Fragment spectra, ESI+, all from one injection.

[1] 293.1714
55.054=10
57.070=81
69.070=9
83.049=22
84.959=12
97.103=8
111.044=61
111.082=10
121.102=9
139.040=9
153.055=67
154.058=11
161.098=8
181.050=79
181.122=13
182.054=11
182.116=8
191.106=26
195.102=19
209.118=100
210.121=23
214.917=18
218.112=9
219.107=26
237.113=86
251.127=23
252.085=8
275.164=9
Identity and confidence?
Tentative composition C17H25O4+. A better scan would help confirm this. (p = 0.76). Elutes at 546 s.
Fragment ions: m/z 55.054 C4H7+ | m/z 57.070 C4H9+ | m/z 69.070 C5H9+ | m/z 83.049 C5H7O+ | m/z 111.044 C6H7O2+ | m/z 121.102 C9H13+ | m/z 153.055 C8H9O3+ | m/z 181.050 C9H9O4+ | m/z 181.122 C11H17O2+ | m/z 191.106 C12H15O2+ | m/z 195.102 C11H15O3+ | m/z 209.118 C12H17O3+ | m/z 237.113 C13H17O4+ | m/z 251.127 C14H19O4+ | m/z 275.164 C17H23O3+

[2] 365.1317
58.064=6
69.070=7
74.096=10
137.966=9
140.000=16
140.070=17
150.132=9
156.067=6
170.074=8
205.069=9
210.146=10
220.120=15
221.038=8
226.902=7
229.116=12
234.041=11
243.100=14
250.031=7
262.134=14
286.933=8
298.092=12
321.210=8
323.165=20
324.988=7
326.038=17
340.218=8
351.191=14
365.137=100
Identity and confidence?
Small ions: 74.096 C4H12N+, 69.070 C5H9+, 58.064 C3H8N+. Elutes at 497 s.

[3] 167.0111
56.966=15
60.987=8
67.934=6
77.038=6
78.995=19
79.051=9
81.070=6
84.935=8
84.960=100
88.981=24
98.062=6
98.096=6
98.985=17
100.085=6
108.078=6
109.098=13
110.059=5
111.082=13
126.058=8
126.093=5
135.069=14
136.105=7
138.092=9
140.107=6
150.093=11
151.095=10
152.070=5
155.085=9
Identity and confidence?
Reads as inorganic or metal-containing ion. A better scan would help confirm this. (p = 0.78). Elutes at 546 s.

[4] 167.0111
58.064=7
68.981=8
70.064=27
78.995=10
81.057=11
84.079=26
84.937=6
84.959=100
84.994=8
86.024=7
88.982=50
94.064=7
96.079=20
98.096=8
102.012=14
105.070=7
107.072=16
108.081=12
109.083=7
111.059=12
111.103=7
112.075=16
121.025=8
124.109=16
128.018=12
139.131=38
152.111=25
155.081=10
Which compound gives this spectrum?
Reads as inorganic or metal-containing ion. A better scan would help confirm this. (p = 0.78). Elutes at 500 s.

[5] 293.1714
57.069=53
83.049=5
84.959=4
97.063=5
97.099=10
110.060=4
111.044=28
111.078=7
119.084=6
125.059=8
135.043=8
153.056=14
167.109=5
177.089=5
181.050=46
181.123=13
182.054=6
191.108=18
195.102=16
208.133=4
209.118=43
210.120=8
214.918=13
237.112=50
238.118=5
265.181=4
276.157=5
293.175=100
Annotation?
Candidate ion formulas, none certain: C17H25O4+, score 0.53. If right, neutral C17H24O4, [M+H]+. Under C17H25O4+: fragment formulas: 237.112 C13H17O4+, 209.118 C12H17O3+, 195.102 C11H15O3+, 191.108 C12H15O2+, 181.123 C11H17O2+, 181.050 C9H9O4+, 125.059 C7H9O2+, 111.044 C6H7O2+, 83.049 C5H7O+, 57.069 C4H9+. Mass differences fit C4H8 to 237.112. Elutes at 497 s.

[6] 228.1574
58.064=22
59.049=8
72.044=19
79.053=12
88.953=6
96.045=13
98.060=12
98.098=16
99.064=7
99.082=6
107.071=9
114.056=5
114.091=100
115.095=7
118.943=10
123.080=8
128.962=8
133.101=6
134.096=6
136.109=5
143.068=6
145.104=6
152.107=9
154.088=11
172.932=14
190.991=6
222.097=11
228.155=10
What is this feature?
C12H22NO3+; most likely C12H21NO3 as [M+H]+. No structure assigned. (p = 0.82). Elutes at 520 s.
Fragment ions: m/z 58.064 C3H8N+ | m/z 59.049 C3H7O+ | m/z 72.044 C3H6NO+ | m/z 79.053 C6H7+ | m/z 96.045 C5H6NO+ | m/z 98.060 C5H8NO+ | m/z 107.071 C4H11O3+ | m/z 114.091 C6H12NO+ | m/z 123.080 C8H11O+ | m/z 133.101 C10H13+ | m/z 134.096 C9H12N+ | m/z 152.107 C9H14NO+

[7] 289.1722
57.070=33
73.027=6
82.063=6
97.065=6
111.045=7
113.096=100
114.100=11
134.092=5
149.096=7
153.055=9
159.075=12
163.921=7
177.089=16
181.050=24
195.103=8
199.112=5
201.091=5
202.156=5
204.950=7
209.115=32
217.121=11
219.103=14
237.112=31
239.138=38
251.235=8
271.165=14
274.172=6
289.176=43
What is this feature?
Candidate ion formulas, none certain: C13H25N2O5+, score 0.40. Mass differences fit H2O to 271.165. Small ions: 57.070 C4H9+. Elutes at 523 s.

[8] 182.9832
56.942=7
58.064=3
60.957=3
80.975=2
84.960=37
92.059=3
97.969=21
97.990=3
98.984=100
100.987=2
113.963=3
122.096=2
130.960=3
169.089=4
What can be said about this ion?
Reads as inorganic or metal-containing ion. (p = 0.80). Elutes at 518 s.

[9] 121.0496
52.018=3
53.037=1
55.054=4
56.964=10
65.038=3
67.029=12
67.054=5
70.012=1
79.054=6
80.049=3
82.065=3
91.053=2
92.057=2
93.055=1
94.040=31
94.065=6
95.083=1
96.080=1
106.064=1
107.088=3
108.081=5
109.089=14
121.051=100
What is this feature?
C5H5N4+; most likely C5H4N4 as [M+H]+. No structure assigned. Elutes at 549 s.

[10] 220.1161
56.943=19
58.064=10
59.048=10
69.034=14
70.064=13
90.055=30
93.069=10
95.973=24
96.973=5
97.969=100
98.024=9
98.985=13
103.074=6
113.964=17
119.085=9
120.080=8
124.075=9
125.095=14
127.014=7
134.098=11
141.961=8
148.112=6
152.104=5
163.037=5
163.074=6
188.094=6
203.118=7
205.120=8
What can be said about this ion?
Tentative composition C9H18NO5+. Some main peaks are unassigned, so the spectrum may be mixed. Elutes at 497 s.

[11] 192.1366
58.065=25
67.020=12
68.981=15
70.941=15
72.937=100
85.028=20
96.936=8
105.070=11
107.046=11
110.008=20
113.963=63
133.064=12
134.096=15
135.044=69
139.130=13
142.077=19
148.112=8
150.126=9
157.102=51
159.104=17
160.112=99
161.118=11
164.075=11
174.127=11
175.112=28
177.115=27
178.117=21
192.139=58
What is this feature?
C12H18NO+; most likely C12H17NO as [M+H]+. No structure assigned. Some main peaks are unassigned, so the spectrum may be mixed. Elutes at 510 s.

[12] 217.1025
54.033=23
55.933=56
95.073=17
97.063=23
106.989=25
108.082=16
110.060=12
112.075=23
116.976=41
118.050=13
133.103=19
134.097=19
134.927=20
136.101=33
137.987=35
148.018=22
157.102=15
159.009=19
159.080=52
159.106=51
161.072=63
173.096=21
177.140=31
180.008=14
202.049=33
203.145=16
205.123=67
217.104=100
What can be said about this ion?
Small ions: 110.060 C6H8NO+. Elutes at 510 s.

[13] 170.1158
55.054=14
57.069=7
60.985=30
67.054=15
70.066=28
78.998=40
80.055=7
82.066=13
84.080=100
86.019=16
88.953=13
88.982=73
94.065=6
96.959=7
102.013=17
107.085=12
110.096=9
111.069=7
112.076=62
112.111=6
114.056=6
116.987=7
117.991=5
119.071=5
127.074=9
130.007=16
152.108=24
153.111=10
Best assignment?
C9H16NO2+; most likely C9H15NO2 as [M+H]+. No structure assigned. (p = 0.79). Elutes at 505 s.
Fragment ions: m/z 55.054 C4H7+ | m/z 57.069 C4H9+ | m/z 67.054 C5H7+ | m/z 70.066 C4H8N+ | m/z 82.066 C5H8N+ | m/z 84.080 C5H10N+ | m/z 94.065 C6H8N+ | m/z 107.085 C8H11+ | m/z 110.096 C7H12N+ | m/z 112.076 C6H10NO+ | m/z 112.111 C7H14N+ | m/z 114.056 C5H8NO2+ | m/z 152.108 C9H14NO+

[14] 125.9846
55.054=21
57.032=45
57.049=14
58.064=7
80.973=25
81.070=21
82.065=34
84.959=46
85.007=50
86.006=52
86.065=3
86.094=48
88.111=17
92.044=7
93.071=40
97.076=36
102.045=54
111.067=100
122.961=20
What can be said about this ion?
Unknown. Elutes at 556 s.

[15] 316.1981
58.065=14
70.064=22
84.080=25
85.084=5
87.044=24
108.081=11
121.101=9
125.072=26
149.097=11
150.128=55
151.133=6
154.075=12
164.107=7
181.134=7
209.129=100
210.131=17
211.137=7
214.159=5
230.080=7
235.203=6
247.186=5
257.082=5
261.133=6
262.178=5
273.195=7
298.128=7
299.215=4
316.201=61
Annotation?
Small ions: 150.128 C10H16N+, 149.097 C10H13O+, 125.072 C6H9N2O+, 121.101 C9H13+, 108.081 C7H10N+, 87.044 C4H7O2+, 84.080 C5H10N+, 70.064 C4H8N+, 58.065 C3H8N+. Elutes at 541 s.

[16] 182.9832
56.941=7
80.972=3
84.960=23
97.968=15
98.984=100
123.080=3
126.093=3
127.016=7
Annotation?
Reads as inorganic or metal-containing ion. (p = 0.80). Elutes at 554 s.

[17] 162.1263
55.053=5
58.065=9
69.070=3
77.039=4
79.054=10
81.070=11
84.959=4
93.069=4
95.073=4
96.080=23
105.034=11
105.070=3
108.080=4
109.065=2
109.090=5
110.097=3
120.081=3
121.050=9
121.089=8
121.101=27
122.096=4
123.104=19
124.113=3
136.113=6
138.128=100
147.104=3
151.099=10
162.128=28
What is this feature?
The ion is C11H16N+. Elutes at 503 s.

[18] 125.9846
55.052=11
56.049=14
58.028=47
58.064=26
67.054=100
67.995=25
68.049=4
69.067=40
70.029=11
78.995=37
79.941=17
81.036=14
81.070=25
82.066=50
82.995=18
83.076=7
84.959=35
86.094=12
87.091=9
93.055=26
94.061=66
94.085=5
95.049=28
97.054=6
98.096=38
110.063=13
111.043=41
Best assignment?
No confident match or formula. Elutes at 490 s.

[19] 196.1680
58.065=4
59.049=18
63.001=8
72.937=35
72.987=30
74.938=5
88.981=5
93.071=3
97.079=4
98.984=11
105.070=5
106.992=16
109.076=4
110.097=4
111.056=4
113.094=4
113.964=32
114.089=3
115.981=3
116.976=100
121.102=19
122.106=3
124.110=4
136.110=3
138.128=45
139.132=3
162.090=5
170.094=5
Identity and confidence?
Tentative composition C12H22NO+. The call may need more than this one scan. Some main peaks are unassigned, so the spectrum may be mixed. Elutes at 543 s.

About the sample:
Organism or sample type: Streptomyces sp.
Material: mycelium
Medium: GYM
Strain: CBMAI 2043
Study: Endophytic Streptomyces sp. CBMAI 2043
Tags: Streptomyces, endophytic, Citrus
MassIVE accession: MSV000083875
